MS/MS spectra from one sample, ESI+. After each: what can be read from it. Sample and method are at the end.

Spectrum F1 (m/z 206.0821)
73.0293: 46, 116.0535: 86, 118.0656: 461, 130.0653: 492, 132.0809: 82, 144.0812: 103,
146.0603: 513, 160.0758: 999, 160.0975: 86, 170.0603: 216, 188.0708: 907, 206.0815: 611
Likely Indolelactic acid, O=C(O)C(O)Cc1c[nH]c2ccccc12 (C11H11NO3, [M+H]+). Class: Indoles and derivatives. It comes off at 16.6 min.
Ranked candidates for C11H11NO3 [M+H]+: Indolelactic acid, O=C(O)C(O)Cc1c[nH]c2ccccc12 (0.90); other (0.10)
Assigned peaks: 206.0815 precursor; 188.0708 C11H10NO2+ (H2O lost); 170.0603 C11H8NO+ (2 H2O lost); 160.0758 C10H10NO+ (CH2O2 lost); 146.0603 C9H8NO+ (C2H4O2 lost); 144.0812 C10H10N+ (CH2O3 lost); 132.0809 C9H10N+ (piece *Cc1c[nH]c2ccccc12); 130.0653 C9H8N+ indolylmethyl (quinolinium); 118.0656 C8H8N+ (piece *c1c[nH]c2ccccc12); 73.0293 C3H5O2+

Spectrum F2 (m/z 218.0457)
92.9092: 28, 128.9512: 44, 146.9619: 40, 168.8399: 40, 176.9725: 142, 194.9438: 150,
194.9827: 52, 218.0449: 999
Likely inorganic or metal-containing ion. It comes off at 16.7 min.

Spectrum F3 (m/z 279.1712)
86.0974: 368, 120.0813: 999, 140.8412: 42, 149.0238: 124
[M+H]+ of C15H22N2O3; a weak lead is H-Ile-Phe, CCC(C)C(N)C(=O)NC(Cc1ccccc1)C(=O)O or something close to it. Class: Carboxylic acids and derivatives. It comes off at 14.1 min.
Ranked candidates for C15H22N2O3 [M+H]+: H-Leu-Phe-OH, CC(C)CC(N)C(=O)NC(Cc1ccccc1)C(=O)O (0.12); H-Phe-Leu-OH, CC(C)CC(NC(=O)C(N)Cc1ccccc1)C(=O)O (0.06); H-Ile-Phe, CCC(C)C(N)C(=O)NC(Cc1ccccc1)C(=O)O (0.05); Phenylalanylisoleucine, CCC(C)C(NC(=O)C(N)Cc1ccccc1)C(=O)O (0.03); other (0.74)
Assigned peaks: 149.0238 C8H5O3+; 120.0813 C8H10N+; 86.0974 C5H12N+

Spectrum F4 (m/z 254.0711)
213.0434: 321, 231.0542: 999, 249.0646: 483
Likely metal adduct ion. It comes off at 16.7 min.

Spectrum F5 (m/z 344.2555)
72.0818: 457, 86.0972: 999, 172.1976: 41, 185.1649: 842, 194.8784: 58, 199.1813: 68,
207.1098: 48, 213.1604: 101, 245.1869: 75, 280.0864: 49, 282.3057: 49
[M+H]+ of C17H33N3O4; a weak lead is Val-Leu-Ile, CCC(C)C(NC(=O)C(CC(C)C)NC(=O)C(N)C(C)C)C(=O)O or something close to it. Class: Polypeptides. It comes off at 16.9 min.
Ranked candidates for C17H33N3O4 [M+H]+: Val-Ile-Ile, CCC(C)C(NC(=O)C(NC(=O)C(N)C(C)C)C(C)CC)C(=O)O (0.06); Val-Ile-Leu, CCC(C)C(NC(=O)C(N)C(C)C)C(=O)NC(CC(C)C)C(=O)O (0.04); Val-Leu-Ile, CCC(C)C(NC(=O)C(CC(C)C)NC(=O)C(N)C(C)C)C(=O)O (0.03); other (0.87)
Assigned peaks: 245.1869 C12H25N2O3+ (C5H9NO lost); 213.1604 C11H21N2O2+; 199.1813 C11H23N2O+; 86.0972 C5H12N+; 72.0818 C4H10N+

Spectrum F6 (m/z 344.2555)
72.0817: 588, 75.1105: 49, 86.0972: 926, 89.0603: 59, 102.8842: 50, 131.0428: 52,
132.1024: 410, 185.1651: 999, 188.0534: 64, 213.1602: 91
[M+H]+ of C17H33N3O4; a weak lead is Val-Leu-Ile, CCC(C)C(NC(=O)C(CC(C)C)NC(=O)C(N)C(C)C)C(=O)O or something close to it. Class: Polypeptides. It comes off at 19.8 min.
Ranked candidates for C17H33N3O4 [M+H]+: Val-Ile-Ile, CCC(C)C(NC(=O)C(NC(=O)C(N)C(C)C)C(C)CC)C(=O)O (0.06); Val-Ile-Leu, CCC(C)C(NC(=O)C(N)C(C)C)C(=O)NC(CC(C)C)C(=O)O (0.04); Val-Leu-Ile, CCC(C)C(NC(=O)C(CC(C)C)NC(=O)C(N)C(C)C)C(=O)O (0.03); other (0.87)
Assigned peaks: 213.1602 C11H21N2O2+; 185.1651 C10H21N2O+; 132.1024 C6H14NO2+; 86.0972 C5H12N+; 72.0817 C4H10N+

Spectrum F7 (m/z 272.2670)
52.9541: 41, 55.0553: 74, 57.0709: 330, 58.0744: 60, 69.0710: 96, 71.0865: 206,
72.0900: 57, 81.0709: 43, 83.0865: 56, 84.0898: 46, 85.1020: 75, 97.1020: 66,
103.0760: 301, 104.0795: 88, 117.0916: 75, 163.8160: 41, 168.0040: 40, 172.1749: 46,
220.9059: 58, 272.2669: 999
Ion C17H35O2+, likely [M+H]+ of C17H34O2; structure open. Class: Fatty Acyls. What was isolated is the M+1 isotope of that ion. It comes off at 18.1 min.

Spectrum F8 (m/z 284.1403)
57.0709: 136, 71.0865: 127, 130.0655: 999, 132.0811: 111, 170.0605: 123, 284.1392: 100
Likely cyclo(L-Trp-L-Pro), O=C1NC(Cc2c[nH]c3ccccc23)C(=O)N2CCCC12 or a close isomer (C16H17N3O2, [M+H]+). Class: Carboxylic acids and derivatives. It comes off at 21.0 min.
Ranked candidates for C16H17N3O2 [M+H]+: cyclo(L-Trp-L-Pro), O=C1NC(Cc2c[nH]c3ccccc23)C(=O)N2CCCC12 (0.87); other (0.13)
Assigned peaks: 284.1392 precursor; 170.0605 C11H8NO+; 132.0811 C9H10N+; 130.0655 C9H8N+; 71.0865 C5H11+; 57.0709 C4H9+

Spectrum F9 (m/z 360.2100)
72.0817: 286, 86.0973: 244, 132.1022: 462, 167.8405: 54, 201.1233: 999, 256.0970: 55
By mass alone: 86.0973 C5H12N+, 72.0817 C4H10N+. It comes off at 18.4 min.

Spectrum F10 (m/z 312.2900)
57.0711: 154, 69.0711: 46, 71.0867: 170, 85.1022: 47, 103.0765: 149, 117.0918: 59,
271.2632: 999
Ion formula probably C19H38NO2+. Another ion of the same compound would help confirm this. It comes off at 20.2 min.

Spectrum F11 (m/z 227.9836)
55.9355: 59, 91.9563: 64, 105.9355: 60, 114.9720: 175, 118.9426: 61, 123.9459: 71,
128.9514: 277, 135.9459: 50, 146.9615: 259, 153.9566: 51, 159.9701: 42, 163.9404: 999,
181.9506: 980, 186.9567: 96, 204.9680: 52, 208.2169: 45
Likely inorganic or metal-containing ion. It comes off at 18.2 min.

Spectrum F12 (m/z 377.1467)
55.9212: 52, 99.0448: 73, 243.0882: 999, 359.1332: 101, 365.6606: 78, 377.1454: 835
By mass alone: 99.0448 C5H7O2+. Tentative formulas, best first: C16H25O10+ (61% of fragment height); C17H21N4O6+ (61% of fragment height). It comes off at 16.1 min.

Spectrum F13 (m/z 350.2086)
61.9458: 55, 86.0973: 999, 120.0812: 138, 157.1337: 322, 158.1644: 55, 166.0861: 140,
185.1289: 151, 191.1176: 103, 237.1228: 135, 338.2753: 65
Ion formula probably C18H28N3O4+. The call may need more than this one scan. It comes off at 17.1 min.
Assigned peaks: 185.1289 C9H17N2O2+; 157.1337 C8H17N2O+; 120.0812 C8H10N+; 86.0973 C5H12N+

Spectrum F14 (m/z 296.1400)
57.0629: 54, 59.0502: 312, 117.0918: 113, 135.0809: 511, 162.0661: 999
Ion formula probably C17H18N3O2+. It comes off at 21.6 min.

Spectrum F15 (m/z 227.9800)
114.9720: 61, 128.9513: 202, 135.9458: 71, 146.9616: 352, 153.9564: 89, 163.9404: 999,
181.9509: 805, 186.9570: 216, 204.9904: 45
Likely inorganic or metal-containing ion. It comes off at 21.3 min.

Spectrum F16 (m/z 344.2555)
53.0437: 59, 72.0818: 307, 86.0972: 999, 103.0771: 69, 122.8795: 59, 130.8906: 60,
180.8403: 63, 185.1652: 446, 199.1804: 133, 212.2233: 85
[M+H]+ of C17H33N3O4; a weak lead is Val-Leu-Ile, CCC(C)C(NC(=O)C(CC(C)C)NC(=O)C(N)C(C)C)C(=O)O or something close to it. Class: Polypeptides. It comes off at 15.8 min.
Ranked candidates for C17H33N3O4 [M+H]+: Val-Ile-Ile, CCC(C)C(NC(=O)C(NC(=O)C(N)C(C)C)C(C)CC)C(=O)O (0.06); Val-Ile-Leu, CCC(C)C(NC(=O)C(N)C(C)C)C(=O)NC(CC(C)C)C(=O)O (0.04); Val-Leu-Ile, CCC(C)C(NC(=O)C(CC(C)C)NC(=O)C(N)C(C)C)C(=O)O (0.03); other (0.87)
Assigned peaks: 185.1652 C10H21N2O+; 86.0972 C5H12N+; 72.0818 C4H10N+

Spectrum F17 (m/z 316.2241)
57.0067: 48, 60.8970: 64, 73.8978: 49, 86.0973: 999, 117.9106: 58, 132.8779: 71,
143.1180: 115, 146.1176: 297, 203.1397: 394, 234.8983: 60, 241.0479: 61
By mass alone: 86.0973 C5H12N+. Tentative formulas, best first: C15H30N3O4+ (39% of fragment height). It comes off at 19.8 min.

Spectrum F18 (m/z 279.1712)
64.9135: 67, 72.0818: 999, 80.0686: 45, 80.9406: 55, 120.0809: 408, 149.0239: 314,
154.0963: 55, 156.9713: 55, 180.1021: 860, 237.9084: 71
Ion formula probably C15H23N2O3+. The call may need more than this one scan. It comes off at 16.0 min.
Assigned peaks: 180.1021 C10H14NO2+ (C5H9NO lost); 149.0239 C8H5O3+; 120.0809 C8H10N+; 72.0818 C4H10N+

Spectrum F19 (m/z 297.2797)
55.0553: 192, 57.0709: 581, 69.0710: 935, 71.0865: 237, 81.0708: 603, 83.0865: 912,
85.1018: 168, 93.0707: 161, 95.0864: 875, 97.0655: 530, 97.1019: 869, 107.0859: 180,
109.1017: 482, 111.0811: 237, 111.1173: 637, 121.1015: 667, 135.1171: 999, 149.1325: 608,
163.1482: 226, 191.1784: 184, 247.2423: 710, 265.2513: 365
A weak lead: FA 18:1 methyl ester, C19H36O2, [M+H]+. It comes off at 14.7 min.
Assigned peaks: 163.1482 C12H19+; 149.1325 C11H17+; 135.1171 C10H15+; 121.1015 C9H13+; 111.1173 C8H15+; 111.0811 C7H11O+; 109.1017 C8H13+; 107.0859 C8H11+; 97.1019 C7H13+; 97.0655 C6H9O+; 95.0864 C7H11+; 93.0707 C7H9+; 85.1018 C6H13+; 83.0865 C6H11+; 81.0708 C6H9+; 71.0865 C5H11+; 69.0710 C5H9+; 57.0709 C4H9+; 55.0553 C4H7+

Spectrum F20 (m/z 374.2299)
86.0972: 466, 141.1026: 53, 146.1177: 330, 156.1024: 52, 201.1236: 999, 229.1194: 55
Ion C17H32N3O6+, likely [M+H]+ of C17H31N3O6; structure open. It comes off at 22.9 min.

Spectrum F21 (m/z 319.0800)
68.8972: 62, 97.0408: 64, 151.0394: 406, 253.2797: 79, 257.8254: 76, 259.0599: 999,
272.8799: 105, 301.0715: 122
Precursor loses C2H4O2 to 259.0599. Tentative formulas, best first: C11H20KO8+ (59% of fragment height); C12H11N6O5+ (56% of fragment height). If right, neutral C11H20O8, [M+K]+. Assuming C11H20KO8+: main product ions: 301.0715 C11H18KO7+, 259.0599 C9H16KO6+, 151.0394 C8H7O3+. It comes off at 23.0 min.

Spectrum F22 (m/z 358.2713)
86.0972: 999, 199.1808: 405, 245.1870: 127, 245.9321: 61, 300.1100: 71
Ion C18H36N3O4+, likely [M+H]+ of C18H35N3O4; structure open. It comes off at 22.6 min.
Ranked candidates for C18H35N3O4 [M+H]+: Leu-leu-leu, CC(C)CC(N)C(=O)NC(CC(C)C)C(=O)NC(CC(C)C)C(=O)O (0.15); Ile-Ile-Ile, CCC(C)C(N)C(=O)NC(C(=O)NC(C(=O)O)C(C)CC)C(C)CC (0.04); other (0.81)
Assigned peaks: 245.1870 C12H25N2O3+; 199.1808 C11H23N2O+; 86.0972 C5H12N+

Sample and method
Organism or sample type: Streptomyces coelicolor
Mass spectrometer: Diones UltiMate 3000
Study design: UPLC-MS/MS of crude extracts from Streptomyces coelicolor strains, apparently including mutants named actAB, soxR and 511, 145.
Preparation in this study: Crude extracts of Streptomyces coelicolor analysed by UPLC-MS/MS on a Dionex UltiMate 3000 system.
Dataset: Streptomyces data August 2019
Keywords: Streptomyces
